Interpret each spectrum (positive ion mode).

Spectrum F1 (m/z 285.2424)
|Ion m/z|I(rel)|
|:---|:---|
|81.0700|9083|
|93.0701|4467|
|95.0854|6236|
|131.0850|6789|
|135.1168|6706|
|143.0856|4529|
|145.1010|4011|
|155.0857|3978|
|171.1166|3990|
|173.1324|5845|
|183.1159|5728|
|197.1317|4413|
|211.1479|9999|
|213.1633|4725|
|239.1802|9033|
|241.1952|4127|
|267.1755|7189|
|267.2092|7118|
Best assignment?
Best ion formula, uncertain: C17H33O3+. Another ion of the same compound would help confirm this. tR 208 s.

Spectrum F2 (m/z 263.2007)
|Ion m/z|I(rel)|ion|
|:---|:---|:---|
|67.0545|2741|C5H7+ (loss of C12H20O2)|
|79.0544|1940|C6H7+ (loss of C11H20O2)|
|81.0700|4150|C6H9+ (loss of C11H18O2)|
|91.0543|1904|C7H7+ (loss of C10H20O2)|
|93.0699|3938|C7H9+ (loss of C10H18O2)|
|95.0855|4165|C7H11+ (loss of C10H16O2)|
|107.0853|2885|C8H11+ (loss of C9H16O2)|
|109.1009|2289|C8H13+ (loss of C9H14O2)|
|119.0857|2273|C9H11+ (loss of C8H16O2)|
|121.1012|5903||
|131.0854|2496|C10H11+ (loss of C7H16O2)|
|133.1007|1888||
|135.1168|3161||
|145.1011|1933|C11H13+ (loss of C6H14O2)|
|147.1164|1733||
|227.1789|3352|C17H23+ (loss of 2 H2O)|
|245.1897|1844|C17H25O+ (loss of H2O)|
|263.2007|9999|C17H27O2+ precursor|
What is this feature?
Tentatively the lipid FA 17:3;O (C17H28O3, [M+H-H2O]+). (p = 0.56). tR 230 s.

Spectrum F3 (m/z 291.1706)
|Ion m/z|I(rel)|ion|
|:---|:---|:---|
|55.0548|2534|C4H7+|
|67.0544|705|C5H7+|
|81.0701|1114|C6H9+|
|83.0856|5698|C6H11+|
|93.0700|673|C7H9+ (loss of C9H14N2O3)|
|95.0854|970|C7H11+ (loss of C9H12N2O3)|
|107.0854|565|C8H11+ (loss of C8H12N2O3)|
|121.1011|757||
|126.0913|9999|C7H12NO+ (loss of C9H11NO2)|
|131.0854|648|C10H11+ (loss of C6H12N2O3)|
|133.1008|601||
|135.1171|705||
|138.0914|521|C8H12NO+ (loss of C8H11NO2)|
|145.1013|556|C11H13+ (loss of C5H10N2O3)|
|166.0862|3401|C9H12NO2+ (loss of C7H11NO)|
|173.1329|558|C13H17+ (loss of C3H6N2O3)|
|273.2221|536||
|291.1704|1535|C16H23N2O3+ precursor|
What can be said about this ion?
Best ion formula, uncertain: C16H23N2O3+. (p = 0.68). tR 197 s.

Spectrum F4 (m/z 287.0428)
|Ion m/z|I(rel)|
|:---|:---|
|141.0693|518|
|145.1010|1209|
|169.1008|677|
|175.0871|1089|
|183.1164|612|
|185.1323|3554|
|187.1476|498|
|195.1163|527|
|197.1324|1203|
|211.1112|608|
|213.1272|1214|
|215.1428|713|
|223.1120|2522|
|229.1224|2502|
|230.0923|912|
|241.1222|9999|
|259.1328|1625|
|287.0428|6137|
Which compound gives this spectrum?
Unassigned. tR 194 s.

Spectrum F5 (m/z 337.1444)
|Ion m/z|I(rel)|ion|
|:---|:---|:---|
|273.1459|9999|C15H22NaO3+ (loss of CH4OS)|
|337.1484|2215||
Annotation?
Best ion formula, uncertain: C16H26NaO4S+. Likely class: Prenol lipids. (p = 0.68). tR 206 s.

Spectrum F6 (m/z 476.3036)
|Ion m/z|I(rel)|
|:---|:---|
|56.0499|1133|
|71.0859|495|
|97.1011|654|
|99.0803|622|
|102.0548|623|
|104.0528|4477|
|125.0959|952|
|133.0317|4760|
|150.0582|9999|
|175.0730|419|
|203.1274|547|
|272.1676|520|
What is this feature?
Formula candidates: C24H46NO6S+ 0.83. Assuming C24H46NO6S+: fragment formulas: 272.1676 C14H26NO2S+, 203.1274 C10H19O4+, 150.0582 C5H12NO2S+, 133.0317 C5H9O2S+, 125.0959 C8H13O+, 104.0528 C4H10NS+, 102.0548 C4H8NO2+, 99.0803 C6H11O+, 97.1011 C7H13+, 71.0859 C5H11+, 56.0499 C3H6N+. tR 245 s.

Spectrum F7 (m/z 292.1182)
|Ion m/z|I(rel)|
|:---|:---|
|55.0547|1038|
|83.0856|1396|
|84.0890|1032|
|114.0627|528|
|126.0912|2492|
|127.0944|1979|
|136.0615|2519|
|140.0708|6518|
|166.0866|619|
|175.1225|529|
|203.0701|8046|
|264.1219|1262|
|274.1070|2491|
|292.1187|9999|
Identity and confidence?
Losses from the precursor: H2O to 274.1070. Small ions: 166.0866 C9H12NO2+, 140.0708 C7H10NO2+, 136.0615 C5H6N5+, 126.0912 C7H12NO+, 83.0856 C6H11+, 55.0547 C4H7+. tR 197 s.

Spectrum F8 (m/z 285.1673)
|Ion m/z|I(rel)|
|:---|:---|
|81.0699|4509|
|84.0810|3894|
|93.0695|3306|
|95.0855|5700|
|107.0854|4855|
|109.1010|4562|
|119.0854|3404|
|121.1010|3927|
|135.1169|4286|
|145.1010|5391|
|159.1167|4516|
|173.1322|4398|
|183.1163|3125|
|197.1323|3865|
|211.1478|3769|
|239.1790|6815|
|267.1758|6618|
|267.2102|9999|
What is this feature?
Small ions: 173.1322 C13H17+, 159.1167 C12H15+, 145.1010 C11H13+, 119.0854 C9H11+, 109.1010 C8H13+, 107.0854 C8H11+, 95.0855 C7H11+, 93.0695 C7H9+, 84.0810 C5H10N+, 81.0699 C6H9+. tR 210 s.

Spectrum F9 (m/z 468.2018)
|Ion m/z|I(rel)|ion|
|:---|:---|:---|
|121.0648|9999|C8H9O+|
|123.0439|5449|C7H7O2+|
|125.9341|420||
|137.0600|540|C8H9O2+|
|138.0912|2907|C8H12NO+|
|149.0596|767|C9H9O2+|
|164.0711|524|C9H10NO2+|
|209.0818|812||
|277.0871|720||
|450.1902|2639|C26H28NO6+ (loss of H2O)|
Which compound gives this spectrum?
Best ion formula, uncertain: C26H30NO7+. (p = 0.64). tR 195 s.
Possible structures for C26H29NO7 [M+H]+ (probability): 13% O=C(NCCc1ccc(O)cc1)C(Cc1ccc(O)c(O)c1)C(CO)Cc1ccc(O)c(O)c1 (in silico); 87% something else

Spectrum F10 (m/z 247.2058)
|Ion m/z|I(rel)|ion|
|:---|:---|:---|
|67.0545|2010|C5H7+ (loss of C12H20O)|
|79.0545|1647|C6H7+ (loss of C11H20O)|
|81.0700|2893|C6H9+ (loss of C11H18O)|
|91.0542|2207|C7H7+ (loss of C10H20O)|
|93.0700|2827|C7H9+ (loss of C10H18O)|
|95.0855|2951|C7H11+ (loss of C10H16O)|
|98.9842|4189||
|105.0699|1383|C8H9+ (loss of C9H18O)|
|107.0853|2355|C8H11+ (loss of C9H16O)|
|109.1010|1788|C8H13+ (loss of C9H14O)|
|121.1012|5605||
|124.0869|5878||
|133.1011|2822||
|135.1165|3235||
|147.1167|4409||
|173.0208|1339||
|229.1953|4826|C17H25+ (loss of H2O)|
|247.2057|9999|C17H27O+ precursor|
Annotation?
The ion is C17H27O+. (p = 1.00). tR 211 s.

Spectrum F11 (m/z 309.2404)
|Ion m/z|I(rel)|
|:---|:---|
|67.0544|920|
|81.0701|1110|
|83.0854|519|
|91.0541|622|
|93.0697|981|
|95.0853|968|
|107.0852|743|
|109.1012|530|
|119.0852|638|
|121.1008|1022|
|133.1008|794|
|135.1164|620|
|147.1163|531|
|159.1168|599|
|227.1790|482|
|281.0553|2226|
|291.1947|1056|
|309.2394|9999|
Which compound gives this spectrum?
Small ions: 119.0852 C9H11+, 109.1012 C8H13+, 107.0852 C8H11+, 95.0853 C7H11+, 93.0697 C7H9+, 91.0541 C7H7+, 83.0854 C6H11+, 81.0701 C6H9+, 67.0544 C5H7+. tR 237 s.

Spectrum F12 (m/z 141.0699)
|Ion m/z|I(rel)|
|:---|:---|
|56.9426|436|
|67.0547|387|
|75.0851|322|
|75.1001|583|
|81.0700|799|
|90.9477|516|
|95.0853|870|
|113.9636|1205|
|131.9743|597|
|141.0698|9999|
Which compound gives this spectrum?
Best ion formula, uncertain: C11H9+. Possibly formed in the source. tR 216 s.

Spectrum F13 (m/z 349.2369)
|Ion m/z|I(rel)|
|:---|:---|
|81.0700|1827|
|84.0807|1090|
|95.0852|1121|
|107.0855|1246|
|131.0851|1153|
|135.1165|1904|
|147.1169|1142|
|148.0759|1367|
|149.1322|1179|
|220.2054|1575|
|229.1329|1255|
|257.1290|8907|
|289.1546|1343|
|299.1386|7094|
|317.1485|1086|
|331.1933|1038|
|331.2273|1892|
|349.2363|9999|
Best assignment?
Losses from the precursor: H2O to 331.2273. Small ions: 149.1322 C11H17+, 131.0851 C10H11+, 107.0855 C8H11+, 95.0852 C7H11+, 84.0807 C5H10N+, 81.0700 C6H9+. tR 229 s.

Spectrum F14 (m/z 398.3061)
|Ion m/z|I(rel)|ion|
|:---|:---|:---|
|64.0674|187||
|72.0811|1203|C4H10N+|
|84.0812|285|C5H10N+|
|98.0964|292|C6H12N+|
|105.0337|209|C7H5O+|
|107.0866|214||
|307.1138|204||
|334.2431|253||
|359.0963|212||
|398.3044|9999|C26H40NO2+ precursor|
What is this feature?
Best ion formula, uncertain: C26H40NO2+. This scan alone may not settle the call. (p = 0.80). tR 241 s.

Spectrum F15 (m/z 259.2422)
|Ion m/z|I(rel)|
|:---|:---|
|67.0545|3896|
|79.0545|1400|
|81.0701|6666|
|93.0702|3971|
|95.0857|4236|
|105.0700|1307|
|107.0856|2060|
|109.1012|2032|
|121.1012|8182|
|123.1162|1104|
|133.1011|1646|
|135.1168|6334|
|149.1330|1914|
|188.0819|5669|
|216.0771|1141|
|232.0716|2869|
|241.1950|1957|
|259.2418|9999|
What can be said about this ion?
Small ions: 123.1162 C9H15+, 109.1012 C8H13+, 107.0856 C8H11+, 105.0700 C8H9+, 95.0857 C7H11+, 93.0702 C7H9+, 81.0701 C6H9+, 79.0545 C6H7+, 67.0545 C5H7+. tR 214 s.

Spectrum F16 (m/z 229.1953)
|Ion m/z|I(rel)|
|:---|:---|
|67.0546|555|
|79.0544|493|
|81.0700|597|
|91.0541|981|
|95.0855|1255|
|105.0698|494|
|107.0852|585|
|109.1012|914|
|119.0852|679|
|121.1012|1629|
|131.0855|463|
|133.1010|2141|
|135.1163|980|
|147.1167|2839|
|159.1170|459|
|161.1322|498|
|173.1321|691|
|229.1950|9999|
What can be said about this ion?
Losses from the precursor: C4H8 to 173.1321, C5H8 to 161.1322. Small ions: 173.1321 C13H17+, 161.1322 C12H17+, 159.1170 C12H15+, 131.0855 C10H11+, 119.0852 C9H11+, 109.1012 C8H13+, 107.0852 C8H11+, 105.0698 C8H9+, 95.0855 C7H11+, 91.0541 C7H7+, 81.0700 C6H9+, 79.0544 C6H7+, 67.0546 C5H7+. tR 204 s.

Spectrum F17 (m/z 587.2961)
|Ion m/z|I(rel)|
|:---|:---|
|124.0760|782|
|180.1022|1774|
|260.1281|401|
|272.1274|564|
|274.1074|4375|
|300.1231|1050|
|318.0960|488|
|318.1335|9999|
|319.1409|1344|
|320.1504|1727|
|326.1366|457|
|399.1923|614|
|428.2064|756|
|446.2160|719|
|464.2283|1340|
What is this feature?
Small ions: 124.0760 C7H10NO+. Formula candidates: C31H43N2O9+ 0.49. tR 218 s.

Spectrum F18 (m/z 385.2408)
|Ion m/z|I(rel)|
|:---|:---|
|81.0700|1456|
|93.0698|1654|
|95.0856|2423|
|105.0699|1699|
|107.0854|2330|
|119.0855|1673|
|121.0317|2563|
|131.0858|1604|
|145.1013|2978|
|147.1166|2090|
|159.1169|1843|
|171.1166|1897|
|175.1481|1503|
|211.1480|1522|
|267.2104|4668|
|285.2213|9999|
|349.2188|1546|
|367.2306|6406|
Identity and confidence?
Losses from the precursor: H2O to 367.2306, 2 H2O to 349.2188. Formula candidates: C21H37O4S+ 0.54. Assuming C21H37O4S+: fragment formulas: 367.2306 C21H35O3S+, 349.2188 C21H33O2S+, 285.2213 C20H29O+, 267.2104 C20H27+, 211.1480 C16H19+, 175.1481 C13H19+, 171.1166 C13H15+, 159.1169 C12H15+, 145.1013 C11H13+, 131.0858 C10H11+, 121.0317 C4H9O2S+, 119.0855 C9H11+, 107.0854 C8H11+, 105.0699 C8H9+, 95.0856 C7H11+, 93.0698 C7H9+, 81.0700 C6H9+. tR 223 s.

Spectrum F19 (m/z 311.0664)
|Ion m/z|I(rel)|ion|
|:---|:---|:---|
|67.0545|619||
|81.0700|758||
|83.0855|552||
|95.0853|805||
|107.0855|569||
|111.0803|732||
|121.1012|705||
|125.0960|783||
|237.0655|730|C14H9N2O2+ (loss of C2H2O3)|
|265.0609|5317|C15H9N2O3+ (loss of CH2O2)|
|266.0682|1035|C15H10N2O3+•|
|275.2005|773||
|283.0711|8466|C15H11N2O4+ (loss of CO)|
|293.0562|1263|C16H9N2O4+ (loss of H2O)|
|293.2104|919||
|294.0633|1816|C16H10N2O4+•|
|297.0498|715|C15H9N2O5+ (loss of CH2)|
|311.0659|9999|C16H11N2O5+ precursor|
Best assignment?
Likely formula C16H10N2O5 ([M+H]+, ion C16H11N2O5+). (p = 0.79). tR 217 s.

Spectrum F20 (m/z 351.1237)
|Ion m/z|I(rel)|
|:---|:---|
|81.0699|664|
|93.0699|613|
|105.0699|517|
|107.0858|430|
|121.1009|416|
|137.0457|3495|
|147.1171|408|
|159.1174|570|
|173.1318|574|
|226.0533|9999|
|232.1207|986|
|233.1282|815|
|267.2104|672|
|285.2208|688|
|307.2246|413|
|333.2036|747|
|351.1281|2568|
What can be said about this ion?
Small ions: 137.0457 C5H5N4O+, 105.0699 C8H9+, 93.0699 C7H9+, 81.0699 C6H9+. tR 222 s.

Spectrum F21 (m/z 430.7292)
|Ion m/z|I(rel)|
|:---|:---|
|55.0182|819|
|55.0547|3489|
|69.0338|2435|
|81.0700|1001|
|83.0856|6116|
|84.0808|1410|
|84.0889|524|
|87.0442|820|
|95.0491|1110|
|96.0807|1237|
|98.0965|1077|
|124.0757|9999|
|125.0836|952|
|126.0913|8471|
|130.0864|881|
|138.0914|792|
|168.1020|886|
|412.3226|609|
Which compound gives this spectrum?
Small ions: 168.1020 C9H14NO2+, 138.0914 C8H12NO+, 130.0864 C6H12NO2+, 126.0913 C7H12NO+, 124.0757 C7H10NO+, 98.0965 C6H12N+, 96.0807 C6H10N+, 95.0491 C6H7O+, 87.0442 C4H7O2+, 84.0808 C5H10N+, 83.0856 C6H11+, 81.0700 C6H9+, 69.0338 C4H5O+, 55.0547 C4H7+, 55.0182 C3H3O+. tR 236 s.

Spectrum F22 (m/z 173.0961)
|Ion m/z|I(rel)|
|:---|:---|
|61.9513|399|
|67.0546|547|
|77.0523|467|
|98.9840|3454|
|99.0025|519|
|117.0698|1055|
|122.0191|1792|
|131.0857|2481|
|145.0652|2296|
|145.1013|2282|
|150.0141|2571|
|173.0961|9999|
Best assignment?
The ion is C12H13O+. tR 195 s.

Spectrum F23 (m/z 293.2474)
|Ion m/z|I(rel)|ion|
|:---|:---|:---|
|67.0546|4409|C5H7+|
|79.0543|3703|C6H7+|
|81.0701|7201|C6H9+|
|93.0699|6650|C7H9+|
|95.0854|7377|C7H11+ (loss of C12H22O2)|
|105.0699|3369|C8H9+ (loss of C11H24O2)|
|107.0855|4448|C8H11+ (loss of C11H22O2)|
|109.1011|4133|C8H13+ (loss of C11H20O2)|
|121.1012|9999||
|133.1012|4665||
|135.1168|6982||
|147.1166|3982||
|161.1323|6298|C12H17+ (loss of C7H16O2)|
|175.1479|4929|C13H19+ (loss of C6H14O2)|
|257.2268|4555|C19H29+ (loss of 2 H2O)|
|275.2003|3427||
|275.2365|4150|C19H31O+ (loss of H2O)|
|293.2475|5200|C19H33O2+ precursor|
Best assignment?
Tentatively the lipid FA 18:3 methyl ester (C19H32O2, [M+H]+). (p = 0.54). tR 219 s.

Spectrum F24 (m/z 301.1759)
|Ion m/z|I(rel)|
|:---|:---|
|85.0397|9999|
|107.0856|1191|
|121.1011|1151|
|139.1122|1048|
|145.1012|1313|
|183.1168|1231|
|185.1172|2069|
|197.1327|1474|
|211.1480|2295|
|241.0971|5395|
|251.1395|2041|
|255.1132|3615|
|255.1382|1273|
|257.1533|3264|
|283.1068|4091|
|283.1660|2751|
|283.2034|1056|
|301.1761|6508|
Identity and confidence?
Best ion formula, uncertain: C14H25N2O5+. This spectrum alone may not be enough to confirm it. tR 195 s.

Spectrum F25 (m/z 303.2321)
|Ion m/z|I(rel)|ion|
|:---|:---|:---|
|81.0700|2785|C6H9+|
|105.0698|2319|C8H9+ (loss of C12H22O2)|
|131.0855|2739|C10H11+ (loss of C10H20O2)|
|145.1012|1929|C11H13+ (loss of C9H18O2)|
|155.0856|3098|C12H11+ (loss of C8H20O2)|
|157.1008|1914|C12H13+ (loss of C8H18O2)|
|159.1168|2705|C12H15+ (loss of C8H16O2)|
|173.1326|2459|C13H17+ (loss of C7H14O2)|
|180.1018|2245||
|183.1167|2280||
|201.1637|3252|C15H21+ (loss of C5H10O2)|
|211.1478|4104||
|213.1637|3401|C16H21+ (loss of C4H10O2)|
|229.1950|4482|C17H25+ (loss of C3H6O2)|
|239.1794|3571|C18H23+ (loss of C2H8O2)|
|257.1898|3564|C18H25O+ (loss of C2H6O)|
|273.1846|3205|C18H25O2+ (loss of C2H6)|
|285.1848|9999||
What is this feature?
The ion is C20H31O2+. (p = 1.00). tR 207 s.

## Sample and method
Source given for the study: environmental samples
Acquired on: Q Exactive
Preparation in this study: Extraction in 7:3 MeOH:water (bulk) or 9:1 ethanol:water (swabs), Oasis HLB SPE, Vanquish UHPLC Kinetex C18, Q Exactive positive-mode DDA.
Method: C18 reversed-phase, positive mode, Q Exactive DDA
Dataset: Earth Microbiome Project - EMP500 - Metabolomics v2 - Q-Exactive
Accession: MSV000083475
